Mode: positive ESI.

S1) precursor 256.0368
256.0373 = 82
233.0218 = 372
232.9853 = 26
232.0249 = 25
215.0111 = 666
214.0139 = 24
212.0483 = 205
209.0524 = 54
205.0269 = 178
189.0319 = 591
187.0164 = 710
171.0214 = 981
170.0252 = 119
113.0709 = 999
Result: Losses from the precursor: CO2 to 212.0483. Low-mass fragments fit 113.0709 C5H9N2O+. Observed at 7.5 min.

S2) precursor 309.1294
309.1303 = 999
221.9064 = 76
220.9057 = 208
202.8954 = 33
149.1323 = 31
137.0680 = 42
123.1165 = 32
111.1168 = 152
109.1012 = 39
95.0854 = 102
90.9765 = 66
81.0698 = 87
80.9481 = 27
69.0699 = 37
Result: Low-mass fragments fit 149.1323 C11H17+, 123.1165 C9H15+, 111.1168 C8H15+, 109.1012 C8H13+, 95.0854 C7H11+, 81.0698 C6H9+, 69.0699 C5H9+. Observed at 7.5 min.

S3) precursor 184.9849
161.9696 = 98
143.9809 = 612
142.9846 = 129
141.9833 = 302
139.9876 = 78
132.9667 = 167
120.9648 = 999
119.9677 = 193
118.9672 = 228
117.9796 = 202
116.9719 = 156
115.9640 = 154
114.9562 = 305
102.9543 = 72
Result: Reads as inorganic or metal-containing ion. (p = 0.80). Observed at 7.5 min.

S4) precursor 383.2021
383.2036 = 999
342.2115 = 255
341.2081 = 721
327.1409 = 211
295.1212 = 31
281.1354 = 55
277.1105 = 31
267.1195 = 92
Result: Composition C18H32NaO7+; not identified further. Observed at 7.5 min.

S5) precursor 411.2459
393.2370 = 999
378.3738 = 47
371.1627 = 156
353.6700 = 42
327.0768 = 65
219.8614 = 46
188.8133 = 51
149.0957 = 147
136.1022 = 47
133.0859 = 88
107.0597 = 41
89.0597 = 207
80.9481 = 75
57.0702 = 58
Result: Losses from the precursor: H2O to 393.2370. Formula candidates: C21H35N2O6+ (score 0.71, explains 54%). Top candidate: [M+H]+ of C21H34N2O6. Assuming C21H35N2O6+: fragments: 393.2370 C21H33N2O5+, 149.0957 C10H13O+, 107.0597 C6H7N2+, 57.0702 C4H9+. Observed at 7.7 min.

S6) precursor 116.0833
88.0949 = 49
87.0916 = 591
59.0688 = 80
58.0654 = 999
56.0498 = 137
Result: Low-mass fragments fit 58.0654 C3H8N+, 56.0498 C3H6N+. Observed at 7.9 min.

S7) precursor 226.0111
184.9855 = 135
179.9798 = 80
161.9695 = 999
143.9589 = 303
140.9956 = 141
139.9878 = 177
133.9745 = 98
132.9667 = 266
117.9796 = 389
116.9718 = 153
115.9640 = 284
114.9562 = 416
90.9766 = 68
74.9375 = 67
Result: Reads as inorganic or metal-containing ion. (p = 0.80). Observed at 7.9 min.

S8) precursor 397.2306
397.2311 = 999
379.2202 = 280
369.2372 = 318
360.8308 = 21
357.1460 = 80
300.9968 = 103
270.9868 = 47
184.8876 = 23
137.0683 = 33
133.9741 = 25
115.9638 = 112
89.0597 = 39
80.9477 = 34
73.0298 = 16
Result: Losses from the precursor: CO to 369.2372. Low-mass fragments fit 89.0597 C4H9O2+. Observed at 7.4 min.

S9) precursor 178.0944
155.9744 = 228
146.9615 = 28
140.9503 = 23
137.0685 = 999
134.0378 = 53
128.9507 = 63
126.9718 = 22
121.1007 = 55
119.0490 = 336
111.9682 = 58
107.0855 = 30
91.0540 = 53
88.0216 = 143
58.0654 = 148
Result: Low-mass fragments fit 58.0654 C3H8N+. Observed at 7.6 min.

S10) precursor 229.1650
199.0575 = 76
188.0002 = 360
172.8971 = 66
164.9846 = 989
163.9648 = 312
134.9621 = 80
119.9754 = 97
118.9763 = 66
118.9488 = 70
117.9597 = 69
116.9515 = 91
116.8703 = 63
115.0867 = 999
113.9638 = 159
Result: Composition C10H21N4O2+; not identified further. Much of the strong signal is not assigned to this ion. Observed at 7.5 min.

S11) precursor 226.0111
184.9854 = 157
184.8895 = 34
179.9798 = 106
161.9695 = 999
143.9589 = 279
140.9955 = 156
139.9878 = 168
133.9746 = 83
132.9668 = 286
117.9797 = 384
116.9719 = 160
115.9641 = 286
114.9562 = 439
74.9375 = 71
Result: Reads as inorganic or metal-containing ion. (p = 0.80). Observed at 7.3 min.

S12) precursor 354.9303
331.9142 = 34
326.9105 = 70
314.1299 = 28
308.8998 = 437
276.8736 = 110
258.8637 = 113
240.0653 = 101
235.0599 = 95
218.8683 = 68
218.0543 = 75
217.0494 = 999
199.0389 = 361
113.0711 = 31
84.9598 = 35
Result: Reads as inorganic or metal-containing ion. A better scan would help confirm this. (p = 0.78). Observed at 7.6 min.

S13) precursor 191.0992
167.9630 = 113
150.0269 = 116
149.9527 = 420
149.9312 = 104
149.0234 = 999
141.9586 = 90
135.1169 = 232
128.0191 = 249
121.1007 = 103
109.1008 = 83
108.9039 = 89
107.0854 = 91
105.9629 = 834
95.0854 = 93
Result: Unassigned. Observed at 7.6 min.

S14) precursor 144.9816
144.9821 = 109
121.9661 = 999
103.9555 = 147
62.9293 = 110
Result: Reads as inorganic or metal-containing ion. (p = 0.80). Observed at 7.7 min.

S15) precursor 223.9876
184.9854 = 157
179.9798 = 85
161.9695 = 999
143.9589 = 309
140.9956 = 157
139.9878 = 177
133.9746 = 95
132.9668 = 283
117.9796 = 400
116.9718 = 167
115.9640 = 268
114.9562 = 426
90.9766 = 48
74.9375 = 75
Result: Reads as inorganic or metal-containing ion. (p = 0.80). Observed at 7.8 min.

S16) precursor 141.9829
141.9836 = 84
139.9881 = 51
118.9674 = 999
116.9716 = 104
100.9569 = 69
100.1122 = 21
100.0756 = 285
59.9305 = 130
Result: Reads as inorganic or metal-containing ion. (p = 0.80). Observed at 7.7 min.

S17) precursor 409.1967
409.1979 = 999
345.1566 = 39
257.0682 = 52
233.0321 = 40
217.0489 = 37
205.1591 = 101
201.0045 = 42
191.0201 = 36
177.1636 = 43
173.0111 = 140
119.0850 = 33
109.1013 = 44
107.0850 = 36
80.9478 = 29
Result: Composition C23H30NaO5+; not identified further. Another ion of the same compound would help confirm this. Observed at 7.4 min.

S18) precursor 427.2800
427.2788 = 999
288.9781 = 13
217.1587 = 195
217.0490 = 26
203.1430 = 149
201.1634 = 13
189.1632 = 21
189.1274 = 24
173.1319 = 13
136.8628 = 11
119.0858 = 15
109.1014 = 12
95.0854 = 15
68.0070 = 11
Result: Formula candidates: C20H44O7P+ (score 0.60, explains 75%); C25H40NaO4+ (score 0.17, explains 75%). Top candidate: [M+H]+ of C20H43O7P. Assuming C20H44O7P+: assigned ions: 217.1587 C15H21O+, 203.1430 C14H19O+, 201.1634 C15H21+, 189.1632 C14H21+, 189.1274 C13H17O+, 173.1319 C13H17+, 119.0858 C9H11+, 109.1014 C8H13+, 95.0854 C7H11+. Observed at 7.4 min.

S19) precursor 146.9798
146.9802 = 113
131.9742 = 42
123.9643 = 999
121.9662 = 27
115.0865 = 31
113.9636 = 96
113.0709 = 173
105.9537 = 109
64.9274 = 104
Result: Reads as inorganic or metal-containing ion. (p = 0.80). Observed at 7.6 min.

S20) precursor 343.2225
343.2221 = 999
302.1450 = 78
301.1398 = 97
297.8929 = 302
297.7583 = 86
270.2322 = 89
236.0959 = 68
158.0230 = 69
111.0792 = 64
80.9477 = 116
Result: Ion formula probably C20H32NaO3+. Another ion of the same compound would help confirm this. Observed at 7.6 min.

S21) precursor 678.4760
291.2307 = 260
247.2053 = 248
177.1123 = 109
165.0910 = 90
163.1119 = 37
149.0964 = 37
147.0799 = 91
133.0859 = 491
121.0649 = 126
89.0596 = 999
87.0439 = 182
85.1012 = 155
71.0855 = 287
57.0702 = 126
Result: Tentatively CC(C)CCCCCCc1ccc(OCCOCCOCCOCCOCCOCCOCCOCCOCCOCCO)cc1 or a related isomer (C35H64O11, [M+NH4]+). Likely class: Phenol ethers. (p = 0.52). Observed at 7.8 min.
Structure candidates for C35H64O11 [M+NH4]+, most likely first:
  CCCCCCCCCc1ccc(OCCOCCOCCOCCOCCOCCOCCOCCOCCOCCO)cc1 29%
  CCCCCCC(C)(C)c1ccc(OCCOCCOCCOCCOCCOCCOCCOCCOCCOCCO)cc1 14%
  CC(C)C(C)CC(C)(C)c1ccc(OCCOCCOCCOCCOCCOCCOCCOCCOCCOCCO)cc1 6%
  CC(C)CCCCCCc1ccc(OCCOCCOCCOCCOCCOCCOCCOCCOCCOCCO)cc1 3%
  none of these 48%
Peaks:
  57.0702 C4H9+
  71.0855 C5H11+
  85.1012 C6H13+
  87.0439 C4H7O2+
  89.0596 C4H9O2+
  121.0649 C8H9O+
  133.0859 C6H13O3+
  147.0799 C10H11O+
  165.0910 C10H13O2+
  177.1123 C8H17O4+
  247.2053 C17H27O+
  291.2307 C19H31O2+

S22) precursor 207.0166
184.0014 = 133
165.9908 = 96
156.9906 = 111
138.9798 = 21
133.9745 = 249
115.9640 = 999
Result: Reads as inorganic or metal-containing ion. (p = 0.80). Observed at 7.8 min.

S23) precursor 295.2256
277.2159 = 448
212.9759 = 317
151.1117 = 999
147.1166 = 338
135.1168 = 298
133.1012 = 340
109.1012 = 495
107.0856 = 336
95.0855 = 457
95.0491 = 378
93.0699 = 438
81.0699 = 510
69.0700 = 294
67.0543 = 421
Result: Likely formula C18H30O3 ([M+H]+, ion C18H31O3+). Likely class: Fatty Acyls. (p = 0.78). Observed at 7.3 min.
Peaks:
  67.0543 C5H7+
  69.0700 C5H9+
  81.0699 C6H9+
  93.0699 C7H9+
  95.0491 C6H7O+
  95.0855 C7H11+
  107.0856 C8H11+
  109.1012 C8H13+
  133.1012 C10H13+
  135.1168 C10H15+
  147.1166 C11H15+
  151.1117 C10H15O+
  277.2159 C18H29O2+ (H2O lost)

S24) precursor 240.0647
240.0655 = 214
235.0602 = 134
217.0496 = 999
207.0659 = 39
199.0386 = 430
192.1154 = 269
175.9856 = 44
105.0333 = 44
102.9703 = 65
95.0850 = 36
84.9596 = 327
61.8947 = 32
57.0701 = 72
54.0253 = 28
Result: Probably not a sample metabolite as such: calcium adduct ion, CaC8H14N3O3+. (p = 0.84). Observed at 7.6 min.

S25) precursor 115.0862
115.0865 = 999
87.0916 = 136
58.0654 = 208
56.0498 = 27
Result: Likely formula C5H10N2O ([M+H]+, ion C5H11N2O+). (p = 0.90). Observed at 7.4 min.
Structure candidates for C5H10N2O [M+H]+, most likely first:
  1,3-Dimethyl-2-imidazolidinone, CN1CCN(C)C1=O 34%
  1-methylpiperazin-2-one, CN1CCNCC1=O 7%
  none of these 59%
Peaks:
  56.0498 C3H6N+ (C2H5NO lost)
  58.0654 C3H8N+ (C2H3NO lost)
  87.0916 C4H11N2+ (CO lost)
  115.0865 precursor

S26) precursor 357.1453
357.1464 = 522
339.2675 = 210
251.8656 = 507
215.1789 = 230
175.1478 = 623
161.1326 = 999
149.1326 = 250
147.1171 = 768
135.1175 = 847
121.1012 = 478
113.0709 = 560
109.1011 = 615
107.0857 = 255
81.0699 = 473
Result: Low-mass fragments fit 161.1326 C12H17+, 149.1326 C11H17+, 147.1171 C11H15+, 121.1012 C9H13+, 113.0709 C5H9N2O+, 109.1011 C8H13+, 107.0857 C8H11+, 81.0699 C6H9+. Observed at 7.8 min.

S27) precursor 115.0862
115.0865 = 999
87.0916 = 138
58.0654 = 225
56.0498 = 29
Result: Likely formula C5H10N2O ([M+H]+, ion C5H11N2O+). (p = 0.90). Observed at 7.9 min.
Structure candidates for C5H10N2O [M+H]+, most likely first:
  1,3-Dimethyl-2-imidazolidinone, CN1CCN(C)C1=O 34%
  1-methylpiperazin-2-one, CN1CCNCC1=O 7%
  none of these 59%
Peaks:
  56.0498 C3H6N+ (C2H5NO lost)
  58.0654 C3H8N+ (C2H3NO lost)
  87.0916 C4H11N2+ (CO lost)
  115.0865 precursor

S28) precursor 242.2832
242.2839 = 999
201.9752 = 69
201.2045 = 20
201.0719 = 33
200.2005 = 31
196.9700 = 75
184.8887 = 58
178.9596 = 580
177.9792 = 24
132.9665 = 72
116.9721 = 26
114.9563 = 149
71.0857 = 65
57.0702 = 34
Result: Ion formula probably C16H36N+. This spectrum alone may not be enough to confirm it. Observed at 7.6 min.

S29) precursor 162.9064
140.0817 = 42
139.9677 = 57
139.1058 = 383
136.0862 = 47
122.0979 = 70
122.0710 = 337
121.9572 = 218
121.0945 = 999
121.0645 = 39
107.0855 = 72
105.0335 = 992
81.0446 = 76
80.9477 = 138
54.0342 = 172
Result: No annotation. Observed at 7.7 min.

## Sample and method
Organism: Gorilla gorilla
Acquired on: Q Exactive
Preparation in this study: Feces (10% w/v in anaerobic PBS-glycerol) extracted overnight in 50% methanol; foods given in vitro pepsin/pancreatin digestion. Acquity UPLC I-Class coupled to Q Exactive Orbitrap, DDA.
Method: LC-MS/MS, Q Exactive, DDA
Material: feces
Extract: 50% methanol
Title: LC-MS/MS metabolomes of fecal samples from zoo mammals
